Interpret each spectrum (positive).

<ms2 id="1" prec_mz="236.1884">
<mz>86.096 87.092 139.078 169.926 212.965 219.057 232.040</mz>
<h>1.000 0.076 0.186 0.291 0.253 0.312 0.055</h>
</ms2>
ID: By mass alone: 87.092 C4H11N2+, 86.096 C5H12N+. Often a marker: 86.096 (leucine or isoleucine immonium); isomers are possible. Observed at 2.7 min.

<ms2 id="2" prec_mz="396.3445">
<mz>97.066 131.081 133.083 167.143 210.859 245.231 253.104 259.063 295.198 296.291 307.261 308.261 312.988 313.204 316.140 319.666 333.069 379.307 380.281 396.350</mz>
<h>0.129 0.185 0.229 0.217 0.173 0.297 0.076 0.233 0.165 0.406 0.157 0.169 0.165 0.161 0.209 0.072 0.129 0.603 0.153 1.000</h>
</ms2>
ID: By mass alone: 131.081 C5H11N2O2+, 97.066 C6H9O+. Observed at 6.0 min.

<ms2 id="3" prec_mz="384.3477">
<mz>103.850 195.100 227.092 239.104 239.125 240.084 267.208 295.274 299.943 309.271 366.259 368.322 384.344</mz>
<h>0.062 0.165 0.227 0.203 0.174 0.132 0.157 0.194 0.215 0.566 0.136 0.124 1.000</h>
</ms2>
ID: Ion formula probably C23H46NO3+. A better scan would help confirm this. Some main peaks are unassigned, so the spectrum may be mixed. Observed at 6.2 min.

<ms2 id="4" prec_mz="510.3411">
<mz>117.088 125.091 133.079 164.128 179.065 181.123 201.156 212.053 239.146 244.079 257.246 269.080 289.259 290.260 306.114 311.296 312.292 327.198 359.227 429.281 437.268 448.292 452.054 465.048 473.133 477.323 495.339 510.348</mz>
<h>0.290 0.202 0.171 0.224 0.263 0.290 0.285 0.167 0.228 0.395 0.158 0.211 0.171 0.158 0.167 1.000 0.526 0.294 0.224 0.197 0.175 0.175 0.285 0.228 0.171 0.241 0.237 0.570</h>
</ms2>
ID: By mass alone: 164.128 C7H18NO3+. Observed at 6.8 min.

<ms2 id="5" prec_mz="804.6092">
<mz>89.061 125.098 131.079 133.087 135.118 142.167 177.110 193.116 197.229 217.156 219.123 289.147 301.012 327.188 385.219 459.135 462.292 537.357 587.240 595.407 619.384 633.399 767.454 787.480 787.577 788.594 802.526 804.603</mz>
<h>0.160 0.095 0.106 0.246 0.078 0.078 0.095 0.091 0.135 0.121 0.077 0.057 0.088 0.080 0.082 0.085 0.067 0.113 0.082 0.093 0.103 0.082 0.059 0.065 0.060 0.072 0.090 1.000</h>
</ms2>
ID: By mass alone: 135.118 C10H15+. Observed at 7.1 min.

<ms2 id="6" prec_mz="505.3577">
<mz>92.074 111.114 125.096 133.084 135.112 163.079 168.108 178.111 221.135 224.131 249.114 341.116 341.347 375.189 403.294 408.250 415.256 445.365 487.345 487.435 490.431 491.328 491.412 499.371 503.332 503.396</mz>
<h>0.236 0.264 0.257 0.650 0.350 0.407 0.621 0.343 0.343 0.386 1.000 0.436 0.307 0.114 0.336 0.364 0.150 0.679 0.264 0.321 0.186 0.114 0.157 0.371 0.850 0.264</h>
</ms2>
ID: Precursor loses H2O to 487.345. By mass alone: 135.112 C5H15N2O2+. Observed at 7.9 min.

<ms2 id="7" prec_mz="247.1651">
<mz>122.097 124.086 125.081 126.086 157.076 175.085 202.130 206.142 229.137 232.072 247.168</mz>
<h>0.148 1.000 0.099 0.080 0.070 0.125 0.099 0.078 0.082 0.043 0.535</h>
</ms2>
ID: Ion formula probably C12H19N6+. A better scan would help confirm this. Observed at 8.0 min.
Peak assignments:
  122.097: C8H12N+
  124.086: C6H10N3+
  125.081: C5H9N4+
  157.076: C10H9N2+ (C2H10N4 lost)
  175.085: C8H9N5+•
  247.168: C12H19N6+ (precursor)

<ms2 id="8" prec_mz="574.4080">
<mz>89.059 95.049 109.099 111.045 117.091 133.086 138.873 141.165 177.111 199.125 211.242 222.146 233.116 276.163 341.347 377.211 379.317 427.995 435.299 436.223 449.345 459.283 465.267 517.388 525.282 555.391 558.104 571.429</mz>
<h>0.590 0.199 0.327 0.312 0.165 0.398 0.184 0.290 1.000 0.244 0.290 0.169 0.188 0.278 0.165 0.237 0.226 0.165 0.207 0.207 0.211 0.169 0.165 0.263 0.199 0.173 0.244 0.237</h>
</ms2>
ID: By mass alone: 111.045 C6H7O2+, 89.059 C4H9O2+. Often a marker: 89.059 (polyethylene glycol unit); isomers are possible. Observed at 8.1 min.

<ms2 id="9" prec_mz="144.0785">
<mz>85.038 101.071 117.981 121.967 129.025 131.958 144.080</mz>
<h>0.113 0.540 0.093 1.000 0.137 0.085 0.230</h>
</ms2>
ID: By mass alone: 101.071 C4H9N2O+. Observed at 8.6 min.

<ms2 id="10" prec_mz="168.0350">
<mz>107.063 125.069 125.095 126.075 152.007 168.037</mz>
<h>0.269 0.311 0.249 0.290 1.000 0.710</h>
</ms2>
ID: Ion formula probably C5H6N5S+. A better scan would help confirm this. Observed at 8.6 min.

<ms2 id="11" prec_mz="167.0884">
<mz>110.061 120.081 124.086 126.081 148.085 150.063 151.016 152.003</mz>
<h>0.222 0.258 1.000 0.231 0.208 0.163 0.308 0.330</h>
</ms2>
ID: Unassigned. Observed at 8.7 min.

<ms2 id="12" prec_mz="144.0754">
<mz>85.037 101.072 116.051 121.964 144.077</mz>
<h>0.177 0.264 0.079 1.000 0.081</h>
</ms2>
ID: Ion formula probably C5H10N3O2+. Another ion of the same compound would help confirm this. Some main peaks are unassigned, so the spectrum may be mixed. Observed at 8.8 min.

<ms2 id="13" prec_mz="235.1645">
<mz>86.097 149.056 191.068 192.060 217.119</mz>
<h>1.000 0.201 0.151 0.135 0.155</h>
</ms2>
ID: Ranked ion formulas (unconfirmed): C10H23N2O4+ (score 0.19, explains 56%). By mass alone: 86.097 C5H12N+. Often a marker: 86.097 (leucine or isoleucine immonium); isomers are possible. Observed at 9.1 min.

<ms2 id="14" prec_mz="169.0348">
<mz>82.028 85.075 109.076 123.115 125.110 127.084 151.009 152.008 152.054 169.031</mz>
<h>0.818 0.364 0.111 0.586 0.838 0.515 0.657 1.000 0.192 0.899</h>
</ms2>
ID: Likely formula C5H4N4O3 ([M+H]+, ion C5H5N4O3+). Observed at 9.3 min.

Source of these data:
Organism or sample type: Homo sapiens
MS platform: maXis
Preparation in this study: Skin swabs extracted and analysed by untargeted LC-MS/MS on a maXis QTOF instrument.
Clinical group: healthy
Material: skin swab
Dataset: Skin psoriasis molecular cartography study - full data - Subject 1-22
Tags: Skin, Psoriasis
